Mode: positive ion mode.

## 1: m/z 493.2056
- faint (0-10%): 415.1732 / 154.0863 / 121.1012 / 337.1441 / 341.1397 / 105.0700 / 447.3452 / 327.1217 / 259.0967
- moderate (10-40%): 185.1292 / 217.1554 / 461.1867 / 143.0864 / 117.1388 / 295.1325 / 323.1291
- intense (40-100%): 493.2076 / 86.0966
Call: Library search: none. Formula: undetermined. Low-mass fragments fit 154.0863 C8H12NO2+, 121.1012 C9H13+, 117.1388 C6H17N2+, 105.0700 C8H9+, 86.0966 C5H12N+. RT = 7.6 min

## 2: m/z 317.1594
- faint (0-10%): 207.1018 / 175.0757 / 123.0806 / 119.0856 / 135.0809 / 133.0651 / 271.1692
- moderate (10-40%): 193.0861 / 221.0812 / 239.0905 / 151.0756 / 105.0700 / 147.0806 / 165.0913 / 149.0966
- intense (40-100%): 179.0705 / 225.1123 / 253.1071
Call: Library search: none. Formula: undetermined. Low-mass fragments fit 165.0913 C10H13O2+, 151.0756 C9H11O2+, 149.0966 C10H13O+, 135.0809 C9H11O+, 123.0806 C8H11O+, 119.0856 C9H11+, 105.0700 C8H9+. RT = 7.2 min

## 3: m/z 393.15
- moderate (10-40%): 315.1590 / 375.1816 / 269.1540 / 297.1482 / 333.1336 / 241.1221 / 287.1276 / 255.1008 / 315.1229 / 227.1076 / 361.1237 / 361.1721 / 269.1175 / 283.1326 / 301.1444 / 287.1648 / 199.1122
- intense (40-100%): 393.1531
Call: Reads as calcium adduct ion (CaC15H31NO6S+). (p = 0.69). RT = 7.0 min

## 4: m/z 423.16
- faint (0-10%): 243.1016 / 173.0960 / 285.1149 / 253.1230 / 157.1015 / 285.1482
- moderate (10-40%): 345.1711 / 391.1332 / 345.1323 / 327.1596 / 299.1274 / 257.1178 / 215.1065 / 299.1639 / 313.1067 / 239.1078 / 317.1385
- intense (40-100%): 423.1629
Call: Reads as calcium adduct ion (CaC16H33NO7S+). (p = 0.60). RT = 7.3 min

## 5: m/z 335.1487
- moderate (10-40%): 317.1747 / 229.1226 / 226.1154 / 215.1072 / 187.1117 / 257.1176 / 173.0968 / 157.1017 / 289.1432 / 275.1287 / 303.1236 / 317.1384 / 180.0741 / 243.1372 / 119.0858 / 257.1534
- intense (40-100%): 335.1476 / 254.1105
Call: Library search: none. Formula: undetermined. Low-mass fragments fit 157.1017 C12H13+, 119.0858 C9H11+. RT = 7.1 min

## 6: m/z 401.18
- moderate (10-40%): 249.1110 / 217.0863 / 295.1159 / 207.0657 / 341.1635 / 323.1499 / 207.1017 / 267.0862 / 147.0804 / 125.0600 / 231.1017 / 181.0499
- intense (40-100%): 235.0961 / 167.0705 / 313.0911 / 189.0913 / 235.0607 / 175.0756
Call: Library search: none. Formula: undetermined. Low-mass fragments fit 167.0705 C9H11O3+, 125.0600 C7H9O2+. RT = 7.6 min

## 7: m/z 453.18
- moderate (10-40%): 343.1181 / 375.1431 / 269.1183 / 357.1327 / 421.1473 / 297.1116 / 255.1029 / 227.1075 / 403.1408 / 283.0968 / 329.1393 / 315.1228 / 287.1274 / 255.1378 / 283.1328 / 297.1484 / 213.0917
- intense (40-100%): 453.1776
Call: Reads as metal adduct ion. (p = 0.57). RT = 6.8 min

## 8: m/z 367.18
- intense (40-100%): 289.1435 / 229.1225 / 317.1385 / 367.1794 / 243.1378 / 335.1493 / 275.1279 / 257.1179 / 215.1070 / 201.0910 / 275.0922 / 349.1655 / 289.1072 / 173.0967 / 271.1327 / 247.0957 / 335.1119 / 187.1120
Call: Reads as calcium adduct ion (CaC18H31O5+). (p = 0.50). RT = 7.3 min

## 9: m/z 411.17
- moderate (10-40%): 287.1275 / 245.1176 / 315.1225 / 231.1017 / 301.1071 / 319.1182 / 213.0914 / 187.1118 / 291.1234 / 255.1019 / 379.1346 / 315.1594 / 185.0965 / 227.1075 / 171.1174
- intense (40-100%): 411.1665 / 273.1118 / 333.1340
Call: Reads as calcium adduct ion (CaC16H34NO6Cl+). (p = 0.64). RT = 6.7 min

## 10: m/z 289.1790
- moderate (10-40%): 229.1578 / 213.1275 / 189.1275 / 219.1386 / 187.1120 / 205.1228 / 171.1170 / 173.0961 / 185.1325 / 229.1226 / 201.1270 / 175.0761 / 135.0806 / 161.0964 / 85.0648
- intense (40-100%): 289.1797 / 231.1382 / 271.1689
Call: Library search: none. Formula: undetermined. Low-mass fragments fit 171.1170 C13H15+, 135.0806 C9H11O+, 85.0648 C5H9O+. RT = 7.2 min

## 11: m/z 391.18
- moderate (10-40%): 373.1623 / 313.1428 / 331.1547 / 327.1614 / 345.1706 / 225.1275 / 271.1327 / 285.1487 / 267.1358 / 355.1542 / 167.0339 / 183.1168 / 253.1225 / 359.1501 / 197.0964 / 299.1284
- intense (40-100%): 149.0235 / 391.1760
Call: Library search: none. Formula: undetermined. RT = 6.9 min

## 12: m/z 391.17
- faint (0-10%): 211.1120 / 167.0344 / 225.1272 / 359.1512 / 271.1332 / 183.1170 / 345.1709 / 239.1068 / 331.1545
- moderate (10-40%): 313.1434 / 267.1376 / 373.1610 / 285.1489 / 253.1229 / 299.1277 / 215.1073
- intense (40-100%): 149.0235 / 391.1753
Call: Reads as calcium adduct ion (CaC16H33NO5S+). (p = 0.50). RT = 7.4 min

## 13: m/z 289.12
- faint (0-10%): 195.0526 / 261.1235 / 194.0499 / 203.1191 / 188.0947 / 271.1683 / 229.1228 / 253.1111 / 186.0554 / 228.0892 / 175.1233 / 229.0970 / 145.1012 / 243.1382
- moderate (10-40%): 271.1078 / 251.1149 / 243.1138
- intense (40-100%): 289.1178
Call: Reads as calcium adduct ion (CaC11H23NO5+). (p = 0.54). RT = 7.6 min

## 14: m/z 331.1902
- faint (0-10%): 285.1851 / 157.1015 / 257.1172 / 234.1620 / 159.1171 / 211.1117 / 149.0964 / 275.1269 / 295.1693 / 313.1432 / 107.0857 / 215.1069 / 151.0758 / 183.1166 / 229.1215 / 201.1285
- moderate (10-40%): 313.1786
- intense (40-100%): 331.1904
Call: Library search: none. Formula: undetermined. Low-mass fragments fit 159.1171 C12H15+, 157.1015 C12H13+, 151.0758 C9H11O2+, 149.0964 C10H13O+, 107.0857 C8H11+. RT = 7.2 min

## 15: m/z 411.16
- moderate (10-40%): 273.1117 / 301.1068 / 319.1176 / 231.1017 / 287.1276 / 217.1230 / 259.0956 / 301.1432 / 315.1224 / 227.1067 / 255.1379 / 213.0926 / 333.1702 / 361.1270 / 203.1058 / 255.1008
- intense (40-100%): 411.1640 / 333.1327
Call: Reads as calcium adduct ion (CaC15H33NO7S+). (p = 0.64). RT = 7.1 min

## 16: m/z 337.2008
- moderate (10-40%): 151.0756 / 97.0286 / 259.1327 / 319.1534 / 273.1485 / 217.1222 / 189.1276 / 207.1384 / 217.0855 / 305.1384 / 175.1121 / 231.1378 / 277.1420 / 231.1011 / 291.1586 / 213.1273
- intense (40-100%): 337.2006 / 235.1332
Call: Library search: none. Formula: undetermined. Low-mass fragments fit 151.0756 C9H11O2+, 97.0286 C5H5O2+. RT = 7.4 min

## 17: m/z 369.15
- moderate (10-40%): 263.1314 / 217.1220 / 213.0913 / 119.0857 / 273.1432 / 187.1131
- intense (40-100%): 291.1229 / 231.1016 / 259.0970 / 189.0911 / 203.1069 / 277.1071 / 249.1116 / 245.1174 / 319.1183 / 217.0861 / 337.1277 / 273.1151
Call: Reads as calcium adduct ion (CaC13H31NO6S+). (p = 0.52). RT = 6.9 min

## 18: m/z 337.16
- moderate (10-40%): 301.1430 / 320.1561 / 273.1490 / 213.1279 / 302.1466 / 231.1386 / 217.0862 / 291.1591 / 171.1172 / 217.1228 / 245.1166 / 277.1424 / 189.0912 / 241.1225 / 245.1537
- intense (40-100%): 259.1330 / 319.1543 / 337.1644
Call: Reads as calcium adduct ion (CaC13H31NO4S+). (p = 0.64). RT = 7.0 min

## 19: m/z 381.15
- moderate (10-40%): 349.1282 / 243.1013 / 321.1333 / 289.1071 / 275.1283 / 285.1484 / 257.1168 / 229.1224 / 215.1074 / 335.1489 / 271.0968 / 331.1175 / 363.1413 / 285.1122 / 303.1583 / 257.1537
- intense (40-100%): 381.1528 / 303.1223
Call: Reads as calcium adduct ion (CaC14H31NO6S+). (p = 0.60). RT = 6.8 min

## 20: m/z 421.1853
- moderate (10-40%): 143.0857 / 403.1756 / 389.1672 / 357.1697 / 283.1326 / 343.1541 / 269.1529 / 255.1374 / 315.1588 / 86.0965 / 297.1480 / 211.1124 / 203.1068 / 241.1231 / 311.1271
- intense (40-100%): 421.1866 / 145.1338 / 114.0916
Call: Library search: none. Formula: undetermined. Low-mass fragments fit 145.1338 C7H17N2O+, 143.0857 C11H11+, 114.0916 C6H12NO+, 86.0965 C5H12N+. RT = 7.0 min

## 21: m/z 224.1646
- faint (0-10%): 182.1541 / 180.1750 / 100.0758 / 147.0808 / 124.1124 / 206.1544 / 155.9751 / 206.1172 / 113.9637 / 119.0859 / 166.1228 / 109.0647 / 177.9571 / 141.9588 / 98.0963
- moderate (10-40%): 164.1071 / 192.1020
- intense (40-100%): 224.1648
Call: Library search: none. Formula: undetermined. Low-mass fragments fit 166.1228 C10H16NO+, 164.1071 C10H14NO+, 124.1124 C8H14N+, 119.0859 C9H11+, 100.0758 C5H10NO+. RT = 7.1 min

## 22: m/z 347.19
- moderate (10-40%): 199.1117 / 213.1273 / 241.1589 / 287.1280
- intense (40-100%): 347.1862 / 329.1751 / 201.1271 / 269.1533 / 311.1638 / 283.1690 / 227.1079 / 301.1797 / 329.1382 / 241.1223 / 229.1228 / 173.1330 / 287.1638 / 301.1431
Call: Reads as calcium adduct ion (CaC16H34NO2Cl+). (p = 0.61). RT = 6.7 min

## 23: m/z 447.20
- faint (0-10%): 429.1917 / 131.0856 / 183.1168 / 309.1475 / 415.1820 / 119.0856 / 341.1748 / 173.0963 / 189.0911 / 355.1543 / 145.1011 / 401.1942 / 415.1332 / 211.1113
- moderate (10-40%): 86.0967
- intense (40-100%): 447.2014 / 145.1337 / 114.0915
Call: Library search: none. Formula: undetermined. Low-mass fragments fit 145.1337 C7H17N2O+, 145.1011 C11H13+, 131.0856 C10H11+, 119.0856 C9H11+, 114.0915 C6H12NO+, 86.0967 C5H12N+. RT = 7.3 min

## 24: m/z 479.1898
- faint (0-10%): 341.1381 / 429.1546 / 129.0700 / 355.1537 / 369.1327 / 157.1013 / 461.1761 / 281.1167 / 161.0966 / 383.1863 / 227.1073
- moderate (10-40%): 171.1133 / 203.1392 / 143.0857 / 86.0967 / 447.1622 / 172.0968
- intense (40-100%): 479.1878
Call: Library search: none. Formula: undetermined. Low-mass fragments fit 172.0968 C8H14NO3+, 171.1133 C8H15N2O2+, 157.1013 C12H13+, 143.0857 C11H11+, 129.0700 C10H9+, 86.0967 C5H12N+. RT = 7.4 min

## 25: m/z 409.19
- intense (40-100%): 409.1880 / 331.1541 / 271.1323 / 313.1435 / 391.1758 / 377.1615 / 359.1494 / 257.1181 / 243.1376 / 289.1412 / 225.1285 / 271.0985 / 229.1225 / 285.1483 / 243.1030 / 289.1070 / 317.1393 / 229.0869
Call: Reads as calcium adduct ion (CaC17H36NO5Cl+). (p = 0.80). RT = 7.1 min

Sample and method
Source given for the study: environmental samples
Instrument: Q Exactive
Study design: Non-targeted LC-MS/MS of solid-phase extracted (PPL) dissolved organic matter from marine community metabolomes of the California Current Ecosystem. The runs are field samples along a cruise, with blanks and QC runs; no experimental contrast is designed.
Sample metadata: material: seawater dissolved organic matter; latitude and longitude as deposited: 34.85 N, 121.57 W; method: C18 reverse phase, positive ESI, Q Exactive; extract: PPL solid-phase extraction, methanol elution
Title: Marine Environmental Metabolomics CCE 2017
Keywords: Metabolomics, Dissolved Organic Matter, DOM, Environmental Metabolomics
